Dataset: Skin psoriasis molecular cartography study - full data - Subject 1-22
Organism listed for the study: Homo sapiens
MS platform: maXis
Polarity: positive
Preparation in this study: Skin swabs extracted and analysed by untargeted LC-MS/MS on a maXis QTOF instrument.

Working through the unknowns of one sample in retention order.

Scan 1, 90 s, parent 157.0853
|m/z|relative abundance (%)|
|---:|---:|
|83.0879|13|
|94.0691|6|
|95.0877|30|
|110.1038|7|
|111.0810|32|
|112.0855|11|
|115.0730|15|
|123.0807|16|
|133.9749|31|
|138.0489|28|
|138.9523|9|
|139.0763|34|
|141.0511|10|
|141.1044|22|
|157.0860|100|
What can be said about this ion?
Tentative composition C8H13O3+.

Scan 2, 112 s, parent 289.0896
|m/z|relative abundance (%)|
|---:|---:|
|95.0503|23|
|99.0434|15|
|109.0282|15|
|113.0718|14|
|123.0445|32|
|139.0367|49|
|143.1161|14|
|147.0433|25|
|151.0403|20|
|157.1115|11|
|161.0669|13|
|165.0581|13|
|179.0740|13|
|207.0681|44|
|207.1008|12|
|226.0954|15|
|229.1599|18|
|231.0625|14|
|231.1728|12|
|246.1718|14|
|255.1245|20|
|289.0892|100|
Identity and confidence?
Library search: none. Formula: undetermined. Fragments with one fitting formula: 123.0445 C7H7O2+.

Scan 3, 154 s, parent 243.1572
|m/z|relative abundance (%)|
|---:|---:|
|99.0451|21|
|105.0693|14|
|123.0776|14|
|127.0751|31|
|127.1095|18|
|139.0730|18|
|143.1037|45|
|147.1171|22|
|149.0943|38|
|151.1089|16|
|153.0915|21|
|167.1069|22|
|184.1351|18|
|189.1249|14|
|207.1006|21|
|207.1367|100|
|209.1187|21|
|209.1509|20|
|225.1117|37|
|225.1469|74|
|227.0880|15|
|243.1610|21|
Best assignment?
The ion is C13H23O4+. This scan alone may not settle the call.

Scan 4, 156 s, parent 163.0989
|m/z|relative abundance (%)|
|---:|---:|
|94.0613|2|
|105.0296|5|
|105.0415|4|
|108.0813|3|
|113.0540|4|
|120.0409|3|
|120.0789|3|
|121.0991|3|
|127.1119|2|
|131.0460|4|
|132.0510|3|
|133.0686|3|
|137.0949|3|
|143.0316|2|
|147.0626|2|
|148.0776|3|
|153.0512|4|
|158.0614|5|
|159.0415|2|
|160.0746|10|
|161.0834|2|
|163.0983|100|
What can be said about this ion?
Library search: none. Formula: undetermined. Fragments with one fitting formula: 108.0813 C7H10N+.

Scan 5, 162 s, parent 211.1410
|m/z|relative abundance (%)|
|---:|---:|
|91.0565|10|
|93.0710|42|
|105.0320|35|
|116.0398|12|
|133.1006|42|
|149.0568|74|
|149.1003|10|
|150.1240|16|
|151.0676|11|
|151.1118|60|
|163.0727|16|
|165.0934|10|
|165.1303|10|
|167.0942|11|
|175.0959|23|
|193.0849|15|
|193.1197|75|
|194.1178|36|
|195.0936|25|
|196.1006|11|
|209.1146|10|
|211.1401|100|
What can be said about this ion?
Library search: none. Formula: undetermined.

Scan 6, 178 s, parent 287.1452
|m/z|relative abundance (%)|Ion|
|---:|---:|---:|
|81.0333|1|C5H5O+|
|119.0928|1||
|133.0987|1||
|141.0884|1|C6H14NaO2+|
|180.0762|1||
|181.0460|1||
|211.1247|1||
|213.1047|1||
|215.1244|12|C9H20NaO4+ loss of C3H4O2|
|216.1311|1||
|217.1196|1||
|235.1327|1||
|249.1564|1||
|251.1264|2||
|253.1435|2||
|267.1678|2||
|268.1749|1||
|269.1321|2||
|283.0859|1||
|285.1320|2||
|285.1732|1||
|287.1448|100|C12H24NaO6+ precursor|
Best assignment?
C12H24NaO6+; most likely C12H24O6 as [M+Na]+. No structure assigned. This scan alone may not settle the call. (p = 0.86).
Ranked candidates for C12H24O6 [M+Na]+: 3-[2-[2-(2-propoxyethoxy)ethoxy]ethoxy]propanoic acid, CCCOCCOCCOCCOCCC(=O)O, p=21% | CC(O)COC(C)COC(C)COC(C)C(=O)O (in silico), p=4% | not listed, p=75%

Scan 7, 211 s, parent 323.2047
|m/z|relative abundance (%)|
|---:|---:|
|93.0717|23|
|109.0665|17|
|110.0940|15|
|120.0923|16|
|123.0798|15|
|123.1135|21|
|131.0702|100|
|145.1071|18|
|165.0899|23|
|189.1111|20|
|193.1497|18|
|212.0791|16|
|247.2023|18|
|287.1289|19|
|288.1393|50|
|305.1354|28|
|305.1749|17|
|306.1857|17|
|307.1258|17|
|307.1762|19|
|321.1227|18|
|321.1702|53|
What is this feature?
Tentative composition C15H31O7+. This scan alone may not settle the call.

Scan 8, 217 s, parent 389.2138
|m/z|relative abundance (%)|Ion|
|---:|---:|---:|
|123.0419|2|C5H8NaO2+|
|133.0630|1|C9H9O+|
|149.0587|1|C9H9O2+|
|161.0610|1||
|165.0889|2||
|177.0552|3||
|183.1000|1|C10H15O3+|
|192.0765|2|C11H12O3+•|
|207.0679|2||
|237.1101|3||
|249.1077|1||
|309.2056|1||
|331.2070|12|C15H32NaO6+ loss of C2H2O2|
|335.1782|1||
|335.2238|1||
|351.2119|1||
|353.2012|2||
|355.2082|3||
|371.1533|2||
|387.1729|1||
|387.2543|2||
|389.2141|100|C17H34NaO8+ precursor|
Best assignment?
C17H34NaO8+; most likely C17H34O8 as [M+Na]+. No structure assigned. This ion alone may not settle the call. (p = 0.88)
